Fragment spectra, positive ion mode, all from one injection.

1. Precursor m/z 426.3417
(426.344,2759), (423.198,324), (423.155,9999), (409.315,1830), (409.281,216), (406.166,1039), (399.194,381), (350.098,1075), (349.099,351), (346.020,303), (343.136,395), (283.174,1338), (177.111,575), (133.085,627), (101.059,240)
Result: Tentative composition C21H48NO7+. This scan alone may not settle the call. Some main peaks are unassigned, so the spectrum may be mixed. RT = 56 s

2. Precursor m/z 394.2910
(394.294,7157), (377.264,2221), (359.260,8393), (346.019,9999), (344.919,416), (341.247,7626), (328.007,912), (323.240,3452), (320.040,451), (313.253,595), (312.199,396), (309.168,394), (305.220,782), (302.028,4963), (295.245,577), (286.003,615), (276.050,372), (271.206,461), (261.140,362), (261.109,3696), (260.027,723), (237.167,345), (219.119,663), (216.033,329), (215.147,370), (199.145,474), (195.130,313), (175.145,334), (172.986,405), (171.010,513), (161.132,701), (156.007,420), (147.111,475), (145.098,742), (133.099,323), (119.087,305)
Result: Losses from the precursor: NH3 to 377.264. By mass alone: 161.132 C12H17+. RT = 32 s

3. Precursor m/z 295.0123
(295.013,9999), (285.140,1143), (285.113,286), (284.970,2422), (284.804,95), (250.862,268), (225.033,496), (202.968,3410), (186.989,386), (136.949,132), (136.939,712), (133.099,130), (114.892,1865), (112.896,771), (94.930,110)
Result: Likely inorganic or metal-containing ion. RT = 27 s

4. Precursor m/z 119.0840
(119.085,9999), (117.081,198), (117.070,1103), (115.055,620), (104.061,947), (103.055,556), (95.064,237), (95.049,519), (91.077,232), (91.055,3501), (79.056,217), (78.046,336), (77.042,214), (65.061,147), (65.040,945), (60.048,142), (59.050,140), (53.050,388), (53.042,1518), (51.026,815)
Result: Not annotated. RT = 40 s

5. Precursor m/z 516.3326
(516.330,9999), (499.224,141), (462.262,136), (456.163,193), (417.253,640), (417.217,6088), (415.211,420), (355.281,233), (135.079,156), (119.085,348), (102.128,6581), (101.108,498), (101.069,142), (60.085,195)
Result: By mass alone: 102.128 C6H16N+, 101.108 C5H13N2+. RT = 38 s

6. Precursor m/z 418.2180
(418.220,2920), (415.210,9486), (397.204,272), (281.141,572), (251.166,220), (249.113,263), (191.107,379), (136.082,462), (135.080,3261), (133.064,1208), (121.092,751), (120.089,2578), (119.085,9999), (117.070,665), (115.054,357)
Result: By mass alone: 119.085 C9H11+, 117.070 C9H9+. RT = 45 s

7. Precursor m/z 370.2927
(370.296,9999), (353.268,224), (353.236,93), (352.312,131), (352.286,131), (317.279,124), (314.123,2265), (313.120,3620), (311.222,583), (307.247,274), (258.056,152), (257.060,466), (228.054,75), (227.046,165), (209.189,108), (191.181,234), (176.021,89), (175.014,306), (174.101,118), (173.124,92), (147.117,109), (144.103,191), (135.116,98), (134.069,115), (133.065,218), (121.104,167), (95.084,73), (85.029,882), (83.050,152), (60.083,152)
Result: Tentative composition C21H40NO4+. RT = 51 s

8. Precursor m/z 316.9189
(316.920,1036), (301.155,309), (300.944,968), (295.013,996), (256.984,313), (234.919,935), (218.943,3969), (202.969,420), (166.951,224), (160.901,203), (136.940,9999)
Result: Likely salt cluster ion: C4H9O8PNaK2+. RT = 27 s

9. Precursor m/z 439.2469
(439.248,7729) = C27H35O5+ (precursor), (430.261,289), (386.308,273), (385.208,546), (305.176,608) = C18H25O4+, (305.131,243), (293.214,238), (263.128,809) = C15H19O4+, (261.113,5059) = C15H17O4+, (260.301,224), (251.127,2628) = C14H19O4+, (184.178,299), (135.079,431), (133.065,7280) = C9H9O+, (119.086,9999) = C9H11+, (117.071,502) = C9H9+, (69.038,251)
Result: Tentative composition C27H35O5+. RT = 59 s

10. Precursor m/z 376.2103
(376.210,5170) = C21H30NO5+ (precursor), (278.086,917), (277.175,732), (277.113,293), (277.083,9999), (209.118,4350) = C12H17O3+, (191.106,4858) = C12H15O2+, (173.096,840) = C12H13O+, (161.104,335), (161.096,415) = C11H13O+, (135.081,3569) = C9H11O+
Result: [M+NH4]+ of C21H26O5, probably Bisphenol A (2,3-dihydroxypropyl) glycidyl ether, CC(C)(c1ccc(OCC(O)CO)cc1)c1ccc(OCC2CO2)cc1. RT = 30 s.
Ranked candidates for C21H26O5 [M+NH4]+: Bisphenol A (2,3-dihydroxypropyl) glycidyl ether, CC(C)(c1ccc(OCC(O)CO)cc1)c1ccc(OCC2CO2)cc1: 81%; something else: 19%

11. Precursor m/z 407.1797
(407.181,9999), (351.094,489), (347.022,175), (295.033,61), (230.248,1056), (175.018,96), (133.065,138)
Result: Tentative composition C23H28NaO5+. Another ion of the same compound would help confirm this. RT = 58 s

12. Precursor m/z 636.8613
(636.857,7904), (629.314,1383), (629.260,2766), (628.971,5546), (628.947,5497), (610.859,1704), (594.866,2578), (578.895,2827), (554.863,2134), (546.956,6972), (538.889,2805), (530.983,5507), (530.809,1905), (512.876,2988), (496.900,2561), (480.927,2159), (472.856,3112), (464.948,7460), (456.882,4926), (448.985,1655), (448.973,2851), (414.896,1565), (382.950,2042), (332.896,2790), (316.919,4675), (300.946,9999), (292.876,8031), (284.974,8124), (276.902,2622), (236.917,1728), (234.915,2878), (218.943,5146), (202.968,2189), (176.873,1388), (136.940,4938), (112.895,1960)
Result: Likely inorganic or metal-containing ion. RT = 26 s

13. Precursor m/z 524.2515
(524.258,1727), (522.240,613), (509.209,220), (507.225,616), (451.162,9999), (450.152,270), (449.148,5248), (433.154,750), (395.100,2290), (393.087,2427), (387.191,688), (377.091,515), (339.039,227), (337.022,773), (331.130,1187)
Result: Unassigned. RT = 57 s

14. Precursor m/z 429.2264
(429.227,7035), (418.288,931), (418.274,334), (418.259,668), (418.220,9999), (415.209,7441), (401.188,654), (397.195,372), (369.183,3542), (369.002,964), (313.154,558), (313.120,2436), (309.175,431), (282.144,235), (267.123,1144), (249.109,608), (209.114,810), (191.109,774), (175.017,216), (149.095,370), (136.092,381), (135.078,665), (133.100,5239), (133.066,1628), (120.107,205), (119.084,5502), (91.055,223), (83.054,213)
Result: Tentative composition C25H33O6+. This scan alone may not settle the call. RT = 46 s

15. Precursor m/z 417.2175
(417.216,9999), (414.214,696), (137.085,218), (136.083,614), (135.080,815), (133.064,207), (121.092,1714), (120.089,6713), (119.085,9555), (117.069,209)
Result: Candidate ion formulas, none certain: C26H29N2O3+ (score 0.72, explains 80%). Top candidate: [M+H]+ of C26H28N2O3. Under C26H29N2O3+: assigned ions: 135.080 C9H11O+, 119.085 C9H11+. RT = 38 s

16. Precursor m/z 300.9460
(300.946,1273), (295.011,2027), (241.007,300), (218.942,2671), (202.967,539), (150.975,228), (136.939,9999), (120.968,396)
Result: Likely inorganic or metal-containing ion. RT = 27 s

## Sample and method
Sample origin: Mus musculus
Sample: material: plasma; time: 10 months; treatment: maternal Western diet plus BPA
Title: Metabolomics Workbench ST000670 - GNPS - Exposure to high fat diets and bisphenol
Accession: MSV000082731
